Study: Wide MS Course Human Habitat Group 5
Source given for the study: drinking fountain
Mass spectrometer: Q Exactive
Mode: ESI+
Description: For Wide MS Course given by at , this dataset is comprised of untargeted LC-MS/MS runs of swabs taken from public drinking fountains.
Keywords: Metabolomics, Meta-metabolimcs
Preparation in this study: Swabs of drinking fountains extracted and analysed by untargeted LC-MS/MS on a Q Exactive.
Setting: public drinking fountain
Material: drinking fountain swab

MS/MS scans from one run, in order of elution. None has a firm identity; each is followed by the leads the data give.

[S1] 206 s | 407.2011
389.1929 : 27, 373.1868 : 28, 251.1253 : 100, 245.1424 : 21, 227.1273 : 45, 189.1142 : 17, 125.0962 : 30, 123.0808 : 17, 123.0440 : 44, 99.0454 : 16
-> By mass alone: 123.0440 C7H7O2+.

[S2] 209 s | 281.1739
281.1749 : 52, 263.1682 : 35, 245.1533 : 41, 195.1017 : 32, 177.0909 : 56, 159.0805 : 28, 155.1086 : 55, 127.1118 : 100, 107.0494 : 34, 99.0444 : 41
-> Composition C16H25O4+; not identified further.

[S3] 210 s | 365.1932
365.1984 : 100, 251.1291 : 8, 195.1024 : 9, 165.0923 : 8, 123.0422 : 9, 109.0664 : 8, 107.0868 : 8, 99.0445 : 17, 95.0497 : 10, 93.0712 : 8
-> By mass alone: 99.0445 C5H7O2+, 95.0497 C6H7O+.

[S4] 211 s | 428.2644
227.1272 : 27 (C12H19O4+), 183.1015 : 41 (C10H15O3+), 167.0726 : 56 (C12H9N+•), 139.0754 : 100 (C8H11O2+), 125.0962 : 58, 111.0820 : 27, 107.0860 : 31 (C8H11+), 99.0444 : 45 (C5H7O2+), 97.1018 : 30 (C7H13+), 93.0703 : 32 (C7H9+)
-> Tentative composition C22H38NO7+.

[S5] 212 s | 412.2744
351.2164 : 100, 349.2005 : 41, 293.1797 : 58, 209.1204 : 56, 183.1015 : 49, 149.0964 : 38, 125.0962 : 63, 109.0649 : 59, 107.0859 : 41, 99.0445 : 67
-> By mass alone: 149.0964 C10H13O+, 109.0649 C7H9O+, 107.0859 C8H11+, 99.0445 C5H7O2+.

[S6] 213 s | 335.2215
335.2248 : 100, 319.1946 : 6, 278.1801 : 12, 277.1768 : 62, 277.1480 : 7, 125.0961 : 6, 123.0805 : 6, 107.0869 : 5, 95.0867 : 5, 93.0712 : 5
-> Not annotated.

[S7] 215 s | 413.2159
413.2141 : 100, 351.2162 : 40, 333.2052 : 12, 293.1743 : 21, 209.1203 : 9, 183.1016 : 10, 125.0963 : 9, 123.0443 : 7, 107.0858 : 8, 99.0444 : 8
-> By mass alone: 123.0443 C7H7O2+, 107.0858 C8H11+, 99.0444 C5H7O2+. Formula candidates: C21H33O8+, score 0.49.

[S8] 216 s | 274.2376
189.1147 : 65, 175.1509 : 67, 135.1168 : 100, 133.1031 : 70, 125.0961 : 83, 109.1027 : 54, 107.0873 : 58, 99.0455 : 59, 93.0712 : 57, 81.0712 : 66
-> Unknown.

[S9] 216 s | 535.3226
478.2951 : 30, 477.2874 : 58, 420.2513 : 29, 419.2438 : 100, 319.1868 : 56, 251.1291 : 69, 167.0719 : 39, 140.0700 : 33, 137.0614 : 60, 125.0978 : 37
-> Unknown.

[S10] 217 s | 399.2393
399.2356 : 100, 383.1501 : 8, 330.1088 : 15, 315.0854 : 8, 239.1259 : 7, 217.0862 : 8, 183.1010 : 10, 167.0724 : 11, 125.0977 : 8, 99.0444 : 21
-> By mass alone: 99.0444 C5H7O2+.

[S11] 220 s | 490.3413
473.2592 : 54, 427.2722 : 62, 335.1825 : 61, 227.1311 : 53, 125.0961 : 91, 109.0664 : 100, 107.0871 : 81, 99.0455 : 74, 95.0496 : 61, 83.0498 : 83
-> By mass alone: 95.0496 C6H7O+, 83.0498 C5H7O+.

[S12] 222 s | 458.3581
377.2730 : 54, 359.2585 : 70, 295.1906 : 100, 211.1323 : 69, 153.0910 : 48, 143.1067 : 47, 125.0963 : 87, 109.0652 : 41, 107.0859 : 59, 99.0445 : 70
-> By mass alone: 143.1067 C8H15O2+, 109.0652 C7H9O+, 107.0859 C8H11+, 99.0445 C5H7O2+. Formula candidates: C24H48N3O5+, score 0.09.

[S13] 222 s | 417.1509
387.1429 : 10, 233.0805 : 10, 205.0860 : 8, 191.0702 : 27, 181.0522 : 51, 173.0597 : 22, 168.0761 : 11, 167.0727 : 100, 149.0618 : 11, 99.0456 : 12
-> Not annotated.

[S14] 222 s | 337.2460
337.2508 : 100, 279.2401 : 54 (C15H32N2NaO+ (C2H2O2 lost)), 234.1825 : 37 (C13H25NNaO+), 212.2010 : 37 (C13H26NO+), 167.0708 : 18 (C9H11O3+), 126.0525 : 37 (C4H9NNaO2+), 123.0806 : 15, 95.0868 : 12, 93.0711 : 13, 81.0710 : 12
-> [M+Na]+ of C17H34N2O3; best candidate, uncertain: 2-[3-(decanoylamino)propyl-dimethylazaniumyl]acetate, CCCCCCCCCC(=O)NCCC[N+](C)(C)CC(=O)[O-]. This ion alone may not settle the call.

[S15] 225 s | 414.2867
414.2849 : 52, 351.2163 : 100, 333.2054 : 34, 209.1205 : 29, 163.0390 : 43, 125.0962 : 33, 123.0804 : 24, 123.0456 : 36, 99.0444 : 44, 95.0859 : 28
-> By mass alone: 99.0444 C5H7O2+, 95.0859 C7H11+.

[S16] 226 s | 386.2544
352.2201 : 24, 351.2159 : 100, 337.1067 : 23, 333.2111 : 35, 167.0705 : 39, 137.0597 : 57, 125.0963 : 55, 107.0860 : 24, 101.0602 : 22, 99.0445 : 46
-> By mass alone: 107.0860 C8H11+, 101.0602 C5H9O2+, 99.0445 C5H7O2+. Formula candidates: C20H36NO6+, score 0.21.

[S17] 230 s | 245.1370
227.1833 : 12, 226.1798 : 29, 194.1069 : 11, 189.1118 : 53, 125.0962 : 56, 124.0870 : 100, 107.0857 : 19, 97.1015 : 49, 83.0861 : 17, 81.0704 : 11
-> By mass alone: 124.0870 C6H10N3+, 107.0857 C8H11+, 97.1015 C7H13+, 83.0861 C6H11+, 81.0704 C6H9+.

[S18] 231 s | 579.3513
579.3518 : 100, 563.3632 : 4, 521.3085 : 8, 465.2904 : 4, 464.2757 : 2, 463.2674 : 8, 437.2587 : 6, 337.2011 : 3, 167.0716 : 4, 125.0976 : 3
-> Tentative composition C32H51O9+. This scan alone may not settle the call.

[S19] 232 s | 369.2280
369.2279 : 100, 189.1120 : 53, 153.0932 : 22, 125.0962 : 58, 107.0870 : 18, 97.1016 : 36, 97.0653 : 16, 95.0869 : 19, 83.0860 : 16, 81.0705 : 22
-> Composition C20H33O6+; not identified further.

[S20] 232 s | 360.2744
252.1674 : 20, 251.1637 : 100, 233.1533 : 34, 169.1222 : 43 (C10H17O2+), 151.1137 : 28, 133.1013 : 23 (C10H13+), 125.0962 : 23, 123.0805 : 23, 99.0444 : 27 (C5H7O2+), 93.0704 : 18 (C7H9+)
-> Tentative composition C19H38NO5+. The call may need more than this one scan.

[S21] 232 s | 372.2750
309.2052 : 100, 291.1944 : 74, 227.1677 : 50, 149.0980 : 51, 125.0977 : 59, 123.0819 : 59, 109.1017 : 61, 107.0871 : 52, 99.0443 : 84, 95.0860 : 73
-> By mass alone: 109.1017 C8H13+, 99.0443 C5H7O2+, 95.0860 C7H11+.

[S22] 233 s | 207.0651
207.0650 : 100 (C11H11O4+ precursor), 179.0701 : 28 (C10H11O3+ (CO lost)), 177.0545 : 14 (C10H9O3+ (CH2O lost)), 164.0466 : 24 (C9H8O3+•), 151.0753 : 15 (C9H11O2+ (C2O2 lost)), 149.0596 : 32 (C9H9O2+ (C2H2O2 lost)), 147.0439 : 21 (C9H7O2+ (C2H4O2 lost)), 121.0648 : 20 (C8H9O+ (C3H2O3 lost)), 119.0493 : 20 (C8H7O+ (C3H4O3 lost)), 84.9602 : 21
-> Tentative composition C11H11O4+.

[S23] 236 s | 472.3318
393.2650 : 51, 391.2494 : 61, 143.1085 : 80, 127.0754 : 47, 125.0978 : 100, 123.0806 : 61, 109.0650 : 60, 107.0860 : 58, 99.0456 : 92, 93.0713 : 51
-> By mass alone: 127.0754 C7H11O2+, 109.0650 C7H9O+, 107.0860 C8H11+.

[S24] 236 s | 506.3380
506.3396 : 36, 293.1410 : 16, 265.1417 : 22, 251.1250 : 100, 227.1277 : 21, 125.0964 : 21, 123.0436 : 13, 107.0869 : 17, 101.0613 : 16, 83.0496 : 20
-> By mass alone: 83.0496 C5H7O+.

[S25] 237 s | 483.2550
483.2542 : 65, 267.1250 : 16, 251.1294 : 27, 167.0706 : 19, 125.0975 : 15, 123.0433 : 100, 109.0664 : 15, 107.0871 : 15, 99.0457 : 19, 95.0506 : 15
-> Not annotated.

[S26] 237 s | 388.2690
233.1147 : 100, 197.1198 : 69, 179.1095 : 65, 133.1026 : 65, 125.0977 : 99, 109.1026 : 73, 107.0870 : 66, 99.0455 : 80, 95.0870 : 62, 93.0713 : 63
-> Tentative composition C20H38NO6+.

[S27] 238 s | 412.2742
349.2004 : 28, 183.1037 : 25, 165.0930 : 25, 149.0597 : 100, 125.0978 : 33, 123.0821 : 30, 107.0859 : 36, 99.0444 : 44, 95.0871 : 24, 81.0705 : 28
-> By mass alone: 107.0859 C8H11+, 99.0444 C5H7O2+, 81.0705 C6H9+.

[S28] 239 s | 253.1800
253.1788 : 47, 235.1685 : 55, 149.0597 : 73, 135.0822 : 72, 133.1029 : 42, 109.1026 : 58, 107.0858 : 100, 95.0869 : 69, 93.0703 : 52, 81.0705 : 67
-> Composition C15H25O3+; not identified further. This scan alone may not settle the call.

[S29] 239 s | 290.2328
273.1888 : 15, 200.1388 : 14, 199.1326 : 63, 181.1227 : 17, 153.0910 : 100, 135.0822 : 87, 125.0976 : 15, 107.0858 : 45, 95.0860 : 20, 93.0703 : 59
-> Not annotated.

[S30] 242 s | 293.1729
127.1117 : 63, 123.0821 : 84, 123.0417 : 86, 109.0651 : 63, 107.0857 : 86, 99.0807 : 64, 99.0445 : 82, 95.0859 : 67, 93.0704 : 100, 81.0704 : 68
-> By mass alone: 127.1117 C8H15O+, 109.0651 C7H9O+, 107.0857 C8H11+, 99.0807 C6H11O+, 99.0445 C5H7O2+, 95.0859 C7H11+, 93.0704 C7H9+, 81.0704 C6H9+.

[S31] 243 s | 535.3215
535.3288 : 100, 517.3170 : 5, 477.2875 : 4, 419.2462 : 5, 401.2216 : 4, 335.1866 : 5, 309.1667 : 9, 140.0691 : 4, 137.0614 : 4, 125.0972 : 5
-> No confident match or formula.

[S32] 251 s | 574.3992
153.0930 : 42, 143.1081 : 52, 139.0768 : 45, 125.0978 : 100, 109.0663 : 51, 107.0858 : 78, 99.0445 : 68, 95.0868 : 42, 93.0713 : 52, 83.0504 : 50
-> By mass alone: 107.0858 C8H11+, 99.0445 C5H7O2+.

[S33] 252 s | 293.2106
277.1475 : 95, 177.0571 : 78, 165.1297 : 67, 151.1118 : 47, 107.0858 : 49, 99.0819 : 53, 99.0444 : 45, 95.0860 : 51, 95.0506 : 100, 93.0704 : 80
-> By mass alone: 151.1118 C10H15O+, 107.0858 C8H11+, 99.0444 C5H7O2+, 95.0860 C7H11+, 93.0704 C7H9+.

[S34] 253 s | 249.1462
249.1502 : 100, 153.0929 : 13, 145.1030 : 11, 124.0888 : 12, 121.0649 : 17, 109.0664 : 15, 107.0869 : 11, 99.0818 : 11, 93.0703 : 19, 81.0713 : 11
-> By mass alone: 93.0703 C7H9+.
